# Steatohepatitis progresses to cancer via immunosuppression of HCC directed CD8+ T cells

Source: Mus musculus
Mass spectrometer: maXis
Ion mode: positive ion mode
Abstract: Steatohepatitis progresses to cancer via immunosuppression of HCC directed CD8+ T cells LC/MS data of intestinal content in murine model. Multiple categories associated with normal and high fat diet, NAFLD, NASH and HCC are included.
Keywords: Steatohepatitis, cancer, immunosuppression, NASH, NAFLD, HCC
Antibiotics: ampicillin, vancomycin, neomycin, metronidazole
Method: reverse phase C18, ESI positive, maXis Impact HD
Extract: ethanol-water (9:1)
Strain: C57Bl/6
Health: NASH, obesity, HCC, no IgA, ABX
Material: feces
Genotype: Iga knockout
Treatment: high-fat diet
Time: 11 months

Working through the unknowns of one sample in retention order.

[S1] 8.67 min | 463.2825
81.0704 (158) (C6H9+)
95.0861 (150) (C7H11+)
127.0138 (58)
135.1180 (112) (C10H15+)
148.9950 (74)
151.0767 (73) (C9H11O2+)
155.0131 (144)
177.1310 (68)
183.0417 (307) (C5H12O5P+)
201.0513 (152) (C5H14O6P+)
221.1918 (68) (C15H25O+)
240.1699 (62)
249.1902 (79)
275.2022 (56)
292.3001 (112)
294.3152 (167)
295.3155 (61)
301.2373 (55) (C17H33O4+)
312.3252 (53)
337.2726 (999) (C21H37O3+)
338.2768 (100)
347.2422 (56)
353.2389 (68)
430.8049 (58)
445.2680 (79) (C23H42O6P+)
461.2668 (343)
461.3213 (158)
463.2767 (123)
Call: Likely CCCCCC=CCC=CCCCCCCCC(=O)OCC(O)COP(=O)(O)OCC or a close isomer (C23H43O7P, [M+H]+). Likely class: Glycerophospholipids.
Ranked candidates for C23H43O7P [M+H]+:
  CCCCCC=CCC=CCCCCCCCC(=O)OCC(O)COP(=O)(O)OCC, p=72%
  something else, p=28%

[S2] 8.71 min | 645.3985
163.0024 (58)
165.0887 (65) (C8H14NaO2+)
171.1215 (50)
177.0599 (41)
191.0847 (29)
199.0220 (41) (C6H8NaO6+)
227.1342 (33)
235.1848 (47)
315.2031 (38)
333.2055 (31)
337.2596 (30) (C17H37O6+)
351.1974 (31) (C23H27O3+)
362.2262 (33)
417.3053 (33)
467.3462 (36) (C29H48NaO3+)
469.3655 (506) (C29H50NaO3+)
470.3698 (290)
471.3654 (42)
473.3586 (33) (C28H50NaO4+)
610.3491 (31)
624.8972 (33)
625.4337 (35)
626.3115 (40)
627.3360 (34)
642.4067 (41)
643.4124 (93)
643.4778 (33)
645.3995 (999) (precursor)
Call: Tentative composition C35H58NaO9+.

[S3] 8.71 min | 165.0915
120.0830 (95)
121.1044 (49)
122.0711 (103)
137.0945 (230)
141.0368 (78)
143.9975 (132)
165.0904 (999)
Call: Tentative composition C10H13O2+. Possibly formed in the source.

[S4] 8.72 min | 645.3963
161.1293 (34)
166.1995 (31)
167.0854 (32)
175.0900 (39)
199.0194 (75)
199.1811 (35)
217.0252 (34)
228.1284 (43)
275.2042 (49)
319.2372 (36)
321.2396 (56) (C18H34NaO3+)
345.2374 (47) (C20H34NaO3+)
416.2919 (33)
451.3472 (41)
455.3370 (31)
467.3506 (59)
469.2416 (37)
469.3667 (801) (C29H50NaO3+)
470.3673 (362)
471.3713 (61)
510.2898 (31)
555.3439 (33)
625.4274 (44)
627.3781 (47)
628.3718 (34)
642.4095 (69)
643.4166 (167)
645.3926 (999) (precursor)
Call: Tentative composition C35H58NaO9+. This scan alone may not settle the call.

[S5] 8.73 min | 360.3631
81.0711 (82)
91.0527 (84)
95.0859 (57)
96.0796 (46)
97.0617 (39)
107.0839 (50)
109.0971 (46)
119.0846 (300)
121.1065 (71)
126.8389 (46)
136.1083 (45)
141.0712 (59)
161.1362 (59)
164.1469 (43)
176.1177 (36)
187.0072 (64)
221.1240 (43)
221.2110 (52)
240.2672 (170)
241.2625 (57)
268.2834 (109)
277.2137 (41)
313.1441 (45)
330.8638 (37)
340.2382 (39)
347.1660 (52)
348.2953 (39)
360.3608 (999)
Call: Composition C25H46N+; not identified further. This scan alone may not settle the call.

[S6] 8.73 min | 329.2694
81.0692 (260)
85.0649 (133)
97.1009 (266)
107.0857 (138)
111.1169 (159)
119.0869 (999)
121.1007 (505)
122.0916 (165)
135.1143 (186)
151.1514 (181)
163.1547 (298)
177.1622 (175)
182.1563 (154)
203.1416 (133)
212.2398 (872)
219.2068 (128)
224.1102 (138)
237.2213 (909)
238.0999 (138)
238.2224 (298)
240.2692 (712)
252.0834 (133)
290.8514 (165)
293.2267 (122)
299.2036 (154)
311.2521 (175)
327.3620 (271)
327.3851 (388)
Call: Composition C19H37O4+; not identified further. This scan alone may not settle the call. Much of the strong signal is not assigned to this ion.

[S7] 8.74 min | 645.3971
121.0996 (33)
133.0895 (33)
165.0888 (44) (C8H14NaO2+)
177.0464 (42)
201.1266 (36)
259.2418 (29)
302.2274 (29)
319.2222 (30)
321.2492 (43)
331.1922 (35) (C20H27O4+)
333.2037 (42)
451.7762 (31)
464.3824 (41)
465.3649 (30)
468.3546 (65)
469.3642 (868) (C29H50NaO3+)
470.3648 (247)
471.3807 (55)
483.3061 (33)
490.2072 (31)
536.4523 (30)
624.4135 (33)
627.4127 (37)
627.4938 (38)
642.4206 (66)
642.5377 (52)
643.4246 (106)
645.3982 (999) (precursor)
Call: Tentative composition C35H58NaO9+. This scan alone may not settle the call.

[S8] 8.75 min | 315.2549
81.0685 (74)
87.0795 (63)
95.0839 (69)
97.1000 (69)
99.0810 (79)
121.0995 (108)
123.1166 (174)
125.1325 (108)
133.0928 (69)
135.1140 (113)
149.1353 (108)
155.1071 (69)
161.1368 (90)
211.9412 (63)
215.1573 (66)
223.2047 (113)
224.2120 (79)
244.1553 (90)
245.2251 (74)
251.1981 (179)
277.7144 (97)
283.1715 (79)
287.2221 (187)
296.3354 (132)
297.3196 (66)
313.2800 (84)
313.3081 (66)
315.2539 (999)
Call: Tentative composition C18H35O4+. This scan alone may not settle the call.
